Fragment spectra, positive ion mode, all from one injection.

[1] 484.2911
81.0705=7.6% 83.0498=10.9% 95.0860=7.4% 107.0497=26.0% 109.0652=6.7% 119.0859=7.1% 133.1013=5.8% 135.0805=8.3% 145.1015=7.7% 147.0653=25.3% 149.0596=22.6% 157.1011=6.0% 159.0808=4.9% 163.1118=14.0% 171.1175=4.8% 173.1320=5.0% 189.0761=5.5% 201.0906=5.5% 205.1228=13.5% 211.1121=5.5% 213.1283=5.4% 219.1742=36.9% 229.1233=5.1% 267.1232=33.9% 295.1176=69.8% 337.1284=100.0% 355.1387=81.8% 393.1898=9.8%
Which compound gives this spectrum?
Ranked ion formulas (unconfirmed): C25H42NO8+ 0.62. Under C25H42NO8+: assigned ions: 355.1387 C17H23O8+, 295.1176 C15H19O6+, 267.1232 C14H19O5+, 229.1233 C15H17O2+, 219.1742 C15H23O+, 213.1283 C15H17O+, 211.1121 C15H15O+, 205.1228 C13H17O2+, 189.0761 C8H13O5+, 171.1175 C13H15+, 163.1118 C11H15O+, 159.0808 C11H11O+, 157.1011 C12H13+, 149.0596 C9H9O2+, 147.0653 C6H11O4+, 145.1015 C11H13+, 135.0805 C9H11O+, 133.1013 C10H13+, 119.0859 C9H11+, 109.0652 C7H9O+, 107.0497 C7H7O+, 95.0860 C7H11+, 83.0498 C5H7O+, 81.0705 C6H9+. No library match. Retention 587 s.

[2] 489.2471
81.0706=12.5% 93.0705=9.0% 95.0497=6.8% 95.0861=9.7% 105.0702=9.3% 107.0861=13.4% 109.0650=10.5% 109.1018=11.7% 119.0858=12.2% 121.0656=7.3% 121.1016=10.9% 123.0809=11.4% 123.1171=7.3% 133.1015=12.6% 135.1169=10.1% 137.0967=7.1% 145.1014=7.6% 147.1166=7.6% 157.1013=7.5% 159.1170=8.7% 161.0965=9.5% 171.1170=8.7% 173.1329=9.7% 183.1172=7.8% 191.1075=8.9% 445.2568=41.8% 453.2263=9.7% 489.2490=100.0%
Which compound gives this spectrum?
Losses from the precursor: 2 H2O to 453.2263. Low-mass fragments fit 173.1329 C13H17+, 171.1170 C13H15+, 159.1170 C12H15+, 157.1013 C12H13+, 145.1014 C11H13+, 137.0967 C9H13O+, 135.1169 C10H15+, 133.1015 C10H13+, 123.1171 C9H15+, 123.0809 C8H11O+, 121.1016 C9H13+, 121.0656 C8H9O+, 119.0858 C9H11+, 109.1018 C8H13+, 109.0650 C7H9O+, 107.0861 C8H11+, 105.0702 C8H9+, 95.0861 C7H11+, 95.0497 C6H7O+, 93.0705 C7H9+, 81.0706 C6H9+. Ranked ion formulas (unconfirmed): C25H38NaO8+ 0.09. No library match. Retention 587 s.

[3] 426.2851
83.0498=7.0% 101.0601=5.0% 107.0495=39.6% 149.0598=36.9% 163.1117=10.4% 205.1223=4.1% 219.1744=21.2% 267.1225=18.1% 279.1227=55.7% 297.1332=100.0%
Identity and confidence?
Ion C23H40NO6+, likely [M+NH4]+ of C23H36O6; structure open. Retention 608 s.
Peak assignments: 297.1332: C15H21O6+ | 267.1225: C14H19O5+ | 219.1744: C15H23O+ | 205.1223: C13H17O2+ | 163.1117: C11H15O+ | 149.0598: C9H9O2+ | 107.0495: C7H7O+ | 101.0601: C5H9O2+ | 83.0498: C5H7O+
Structure candidates for C23H36O6 [M+NH4]+, most likely first: CC(C)(C)c1cc(CCC(=O)OCC2(CO)COCOC2)cc(C(C)(C)C)c1O (in silico) (0.13) | other (0.87)

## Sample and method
Source given for the study: environmental samples
Mass spectrometer: Q Exactive
Preparation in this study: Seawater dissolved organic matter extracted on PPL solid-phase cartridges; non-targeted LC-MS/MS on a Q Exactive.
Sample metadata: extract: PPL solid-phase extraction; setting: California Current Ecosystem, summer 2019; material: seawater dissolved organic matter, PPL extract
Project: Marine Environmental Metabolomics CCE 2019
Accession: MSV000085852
